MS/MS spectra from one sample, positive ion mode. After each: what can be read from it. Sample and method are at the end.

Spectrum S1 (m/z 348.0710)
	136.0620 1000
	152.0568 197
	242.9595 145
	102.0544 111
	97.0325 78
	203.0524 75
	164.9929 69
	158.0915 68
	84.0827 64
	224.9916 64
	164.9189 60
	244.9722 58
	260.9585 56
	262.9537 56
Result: Assigned ions: 152.0568 C5H6N5O+, 136.0620 C5H6N5+, 102.0544 C4H8NO2+. Tentatively adenosine 5'-monophosphate, Nc1ncnc2c1ncn2C1OC(COP(=O)(O)O)C(O)C1O or a related isomer (C10H14N5O7P, [M+H]+). Elutes at 38 s.
Possible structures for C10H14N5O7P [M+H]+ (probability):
  2'-Adenylic acid, Nc1ncnc2c1ncn2C1OC(CO)C(O)C1OP(=O)(O)O 0.30
  adenosine 5'-monophosphate, Nc1ncnc2c1ncn2C1OC(COP(=O)(O)O)C(O)C1O 0.11
  3'-AMP, Nc1ncnc2c1ncn2C1OC(CO)C(OP(=O)(O)O)C1O 0.05
  none of these 0.54

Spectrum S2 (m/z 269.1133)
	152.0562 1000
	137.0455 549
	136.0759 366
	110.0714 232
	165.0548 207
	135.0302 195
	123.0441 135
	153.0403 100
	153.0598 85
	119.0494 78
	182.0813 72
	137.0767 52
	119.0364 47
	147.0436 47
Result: Tentatively Ser-Tyr, NC(CO)C(=O)NC(Cc1ccc(O)cc1)C(=O)O or a related isomer (C12H16N2O5, [M+H]+). A better scan would help confirm this. Elutes at 83 s.
Possible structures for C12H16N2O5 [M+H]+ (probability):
  Ser-Tyr, NC(CO)C(=O)NC(Cc1ccc(O)cc1)C(=O)O 0.52
  none of these 0.48

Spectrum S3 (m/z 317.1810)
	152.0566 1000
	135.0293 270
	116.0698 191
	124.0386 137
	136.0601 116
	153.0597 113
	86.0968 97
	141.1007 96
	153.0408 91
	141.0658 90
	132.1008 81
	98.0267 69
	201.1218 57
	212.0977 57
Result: Small ions: 141.0658 C6H9N2O2+, 86.0968 C5H12N+. No formula scored well. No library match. Elutes at 171 s.

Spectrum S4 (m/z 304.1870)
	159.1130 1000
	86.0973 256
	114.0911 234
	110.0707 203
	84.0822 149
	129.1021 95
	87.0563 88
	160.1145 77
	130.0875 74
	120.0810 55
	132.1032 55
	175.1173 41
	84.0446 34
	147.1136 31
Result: Ion C13H26N3O5+, likely [M+H]+ of C13H25N3O5; structure open. A better scan would help confirm this. Elutes at 187 s.
Possible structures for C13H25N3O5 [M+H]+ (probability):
  Thr-Ala-Leu, CC(C)CC(NC(=O)C(C)NC(=O)C(N)C(C)O)C(=O)O 0.08
  Thr-Ala-Ile, CCC(C)C(NC(=O)C(C)NC(=O)C(N)C(C)O)C(=O)O 0.08
  none of these 0.84

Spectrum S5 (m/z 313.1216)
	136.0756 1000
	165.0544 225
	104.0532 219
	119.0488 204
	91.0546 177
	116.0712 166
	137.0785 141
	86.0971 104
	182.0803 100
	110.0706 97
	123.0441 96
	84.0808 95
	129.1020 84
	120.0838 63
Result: Fragments: 165.0544 C9H9O3+, 136.0756 C8H10NO+, 104.0532 C4H10NS+. Likely Methionyl-tyrosine, CSCCC(N)C(=O)NC(Cc1ccc(O)cc1)C(=O)O or a close isomer (C14H20N2O4S, [M+H]+). Class: Carboxylic acids and derivatives. Elutes at 192 s.
Possible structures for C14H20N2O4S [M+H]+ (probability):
  Methionyl-tyrosine, CSCCC(N)C(=O)NC(Cc1ccc(O)cc1)C(=O)O 0.75
  none of these 0.25

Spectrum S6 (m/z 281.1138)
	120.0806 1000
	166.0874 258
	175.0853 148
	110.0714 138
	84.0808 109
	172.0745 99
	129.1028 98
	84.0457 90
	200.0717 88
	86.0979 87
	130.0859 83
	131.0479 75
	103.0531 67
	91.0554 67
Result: Ion C13H17N2O5+, likely [M+H]+ of C13H16N2O5; structure open. A better scan would help confirm this. Elutes at 192 s.
Possible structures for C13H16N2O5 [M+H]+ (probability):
  beta-aspartyl-phenylalanine, NC(CC(=O)NC(Cc1ccccc1)C(=O)O)C(=O)O 0.43
  Asp-Phe, NC(CC(=O)O)C(=O)NC(Cc1ccccc1)C(=O)O 0.05
  none of these 0.52

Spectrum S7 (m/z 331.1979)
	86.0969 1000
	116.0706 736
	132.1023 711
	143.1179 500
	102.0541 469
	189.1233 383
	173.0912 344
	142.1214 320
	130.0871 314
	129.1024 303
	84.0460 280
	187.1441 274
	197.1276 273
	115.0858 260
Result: Fragment formulas: 189.1233 C8H17N2O3+, 143.1179 C7H15N2O+, 132.1023 C6H14NO2+, 116.0706 C5H10NO2+, 102.0541 C4H8NO2+, 86.0969 C5H12N+. Best ion formula, uncertain: C14H27N4O5+. Elutes at 198 s.
Possible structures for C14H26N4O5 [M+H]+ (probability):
  Ala-Gln-Ile, CCC(C)C(NC(=O)C(CCC(N)=O)NC(=O)C(C)N)C(=O)O 0.14
  Gln-Ala-Ile, CCC(C)C(NC(=O)C(C)NC(=O)C(N)CCC(N)=O)C(=O)O 0.04
  none of these 0.82

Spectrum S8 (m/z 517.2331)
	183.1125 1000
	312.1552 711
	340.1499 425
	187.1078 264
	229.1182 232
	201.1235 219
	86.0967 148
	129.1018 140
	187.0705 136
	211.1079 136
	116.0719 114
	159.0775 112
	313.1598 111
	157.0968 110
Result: Small ions: 86.0967 C5H12N+. No formula scored well. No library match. Elutes at 203 s.

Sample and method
Organism or sample type: Kyphosus vaigiensis
Mass spectrometer: maXis
Preparation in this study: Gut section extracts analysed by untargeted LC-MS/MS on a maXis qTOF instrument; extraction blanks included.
Sample: setting: farmed; treatment: Gracilaria diet; material: hindgut
Data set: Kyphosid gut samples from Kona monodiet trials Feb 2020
